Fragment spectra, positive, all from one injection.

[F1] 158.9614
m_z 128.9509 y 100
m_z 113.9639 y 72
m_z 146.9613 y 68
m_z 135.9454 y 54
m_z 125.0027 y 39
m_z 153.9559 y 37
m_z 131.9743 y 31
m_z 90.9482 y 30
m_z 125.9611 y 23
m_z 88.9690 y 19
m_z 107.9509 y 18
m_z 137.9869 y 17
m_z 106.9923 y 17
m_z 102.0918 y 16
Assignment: Reads as inorganic or metal-containing ion. Observed at 109 s.

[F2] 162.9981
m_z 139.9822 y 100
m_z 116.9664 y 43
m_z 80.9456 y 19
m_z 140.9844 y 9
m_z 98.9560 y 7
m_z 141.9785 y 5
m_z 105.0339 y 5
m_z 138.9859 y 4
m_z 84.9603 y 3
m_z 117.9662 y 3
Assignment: Reads as inorganic or metal-containing ion. Observed at 100 s.

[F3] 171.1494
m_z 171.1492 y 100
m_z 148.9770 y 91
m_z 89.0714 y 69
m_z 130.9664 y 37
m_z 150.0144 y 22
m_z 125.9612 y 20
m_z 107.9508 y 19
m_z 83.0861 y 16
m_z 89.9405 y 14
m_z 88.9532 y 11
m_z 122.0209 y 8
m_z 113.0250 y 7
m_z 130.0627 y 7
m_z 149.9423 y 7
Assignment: Ion formula probably C9H19N2O+. Much of the strong signal is not assigned to this ion. Observed at 111 s.

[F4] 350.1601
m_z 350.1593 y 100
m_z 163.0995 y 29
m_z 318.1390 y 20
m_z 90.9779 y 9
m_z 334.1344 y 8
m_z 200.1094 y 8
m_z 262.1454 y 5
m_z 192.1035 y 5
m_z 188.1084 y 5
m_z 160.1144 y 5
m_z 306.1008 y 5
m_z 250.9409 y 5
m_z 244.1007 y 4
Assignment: Composition C18H24NO6+; not identified further. This scan alone may not settle the call. Observed at 107 s.

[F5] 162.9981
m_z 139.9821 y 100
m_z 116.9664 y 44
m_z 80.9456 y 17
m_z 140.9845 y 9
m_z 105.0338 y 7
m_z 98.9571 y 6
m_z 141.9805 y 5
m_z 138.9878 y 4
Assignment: Reads as inorganic or metal-containing ion. Observed at 110 s.

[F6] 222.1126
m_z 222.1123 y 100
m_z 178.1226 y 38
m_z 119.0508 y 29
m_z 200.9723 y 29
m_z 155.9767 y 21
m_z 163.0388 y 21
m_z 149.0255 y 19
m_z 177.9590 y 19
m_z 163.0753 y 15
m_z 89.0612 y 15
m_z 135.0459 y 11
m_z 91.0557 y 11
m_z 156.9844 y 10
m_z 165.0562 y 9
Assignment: Composition C12H16NO3+; not identified further. Observed at 106 s.

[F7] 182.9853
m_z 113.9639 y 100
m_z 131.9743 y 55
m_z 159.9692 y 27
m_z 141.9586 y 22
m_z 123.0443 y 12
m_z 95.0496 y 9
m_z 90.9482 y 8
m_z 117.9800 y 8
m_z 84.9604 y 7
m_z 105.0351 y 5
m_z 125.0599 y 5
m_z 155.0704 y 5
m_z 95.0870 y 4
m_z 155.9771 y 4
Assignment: Reads as inorganic or metal-containing ion. Observed at 107 s.

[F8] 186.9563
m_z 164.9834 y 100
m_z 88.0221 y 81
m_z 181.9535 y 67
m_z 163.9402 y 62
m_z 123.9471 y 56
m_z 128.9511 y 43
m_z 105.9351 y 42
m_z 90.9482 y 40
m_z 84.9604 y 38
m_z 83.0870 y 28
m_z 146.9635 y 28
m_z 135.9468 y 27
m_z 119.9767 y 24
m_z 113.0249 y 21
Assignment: Reads as inorganic or metal-containing ion. Observed at 108 s.

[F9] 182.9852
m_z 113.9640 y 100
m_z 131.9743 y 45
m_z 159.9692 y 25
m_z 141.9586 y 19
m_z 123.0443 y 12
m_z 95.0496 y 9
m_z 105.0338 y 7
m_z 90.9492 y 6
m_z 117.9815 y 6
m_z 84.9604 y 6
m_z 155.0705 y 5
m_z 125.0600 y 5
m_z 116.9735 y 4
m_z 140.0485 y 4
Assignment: Reads as inorganic or metal-containing ion. Observed at 102 s.

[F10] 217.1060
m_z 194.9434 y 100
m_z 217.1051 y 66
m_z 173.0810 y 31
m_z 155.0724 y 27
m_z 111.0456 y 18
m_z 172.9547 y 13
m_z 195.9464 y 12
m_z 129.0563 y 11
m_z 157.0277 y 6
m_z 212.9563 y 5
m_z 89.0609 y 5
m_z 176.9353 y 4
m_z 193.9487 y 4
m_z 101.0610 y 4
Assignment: Reads as inorganic or metal-containing ion. This scan alone may not settle the call. Observed at 106 s.

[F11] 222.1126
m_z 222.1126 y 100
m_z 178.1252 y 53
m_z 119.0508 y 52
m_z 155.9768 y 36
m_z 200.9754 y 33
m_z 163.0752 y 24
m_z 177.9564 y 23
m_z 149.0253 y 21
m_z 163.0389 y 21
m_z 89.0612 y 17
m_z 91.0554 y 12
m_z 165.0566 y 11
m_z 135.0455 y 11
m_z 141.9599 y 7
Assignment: Composition C12H16NO3+; not identified further. Observed at 100 s.

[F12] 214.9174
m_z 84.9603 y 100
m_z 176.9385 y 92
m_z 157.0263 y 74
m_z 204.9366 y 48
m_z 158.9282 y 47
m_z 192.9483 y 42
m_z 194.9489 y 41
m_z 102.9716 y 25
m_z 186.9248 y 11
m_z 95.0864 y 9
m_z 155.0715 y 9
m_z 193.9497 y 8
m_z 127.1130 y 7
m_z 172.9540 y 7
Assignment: Reads as inorganic or metal-containing ion. Observed at 99 s.

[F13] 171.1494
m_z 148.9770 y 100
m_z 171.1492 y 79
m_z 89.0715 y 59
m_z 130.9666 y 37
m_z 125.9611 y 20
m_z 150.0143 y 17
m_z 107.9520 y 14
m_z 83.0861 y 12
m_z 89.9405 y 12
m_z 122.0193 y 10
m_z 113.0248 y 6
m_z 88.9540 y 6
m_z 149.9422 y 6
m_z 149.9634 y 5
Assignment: Ion formula probably C9H19N2O+. Much of the strong signal is not assigned to this ion. Observed at 100 s.

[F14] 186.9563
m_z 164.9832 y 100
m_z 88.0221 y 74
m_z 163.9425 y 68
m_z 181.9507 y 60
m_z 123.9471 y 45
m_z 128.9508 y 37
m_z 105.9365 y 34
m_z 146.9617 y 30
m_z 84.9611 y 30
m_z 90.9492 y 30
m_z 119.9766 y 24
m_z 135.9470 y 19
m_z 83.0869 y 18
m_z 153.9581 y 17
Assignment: Reads as inorganic or metal-containing ion. Observed at 102 s.

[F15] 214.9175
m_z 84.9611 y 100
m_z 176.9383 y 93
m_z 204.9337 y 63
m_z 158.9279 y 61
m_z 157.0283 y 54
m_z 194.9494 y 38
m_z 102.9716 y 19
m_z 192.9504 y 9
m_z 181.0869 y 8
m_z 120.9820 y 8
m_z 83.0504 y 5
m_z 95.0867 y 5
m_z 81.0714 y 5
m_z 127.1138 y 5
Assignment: Reads as inorganic or metal-containing ion. Observed at 109 s.

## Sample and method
Instrument: Q Exactive
Preparation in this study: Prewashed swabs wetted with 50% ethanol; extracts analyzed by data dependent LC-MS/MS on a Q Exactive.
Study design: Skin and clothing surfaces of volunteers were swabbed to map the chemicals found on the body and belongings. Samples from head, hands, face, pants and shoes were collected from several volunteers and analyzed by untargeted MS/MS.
This injection: run type: pooled QC
Project: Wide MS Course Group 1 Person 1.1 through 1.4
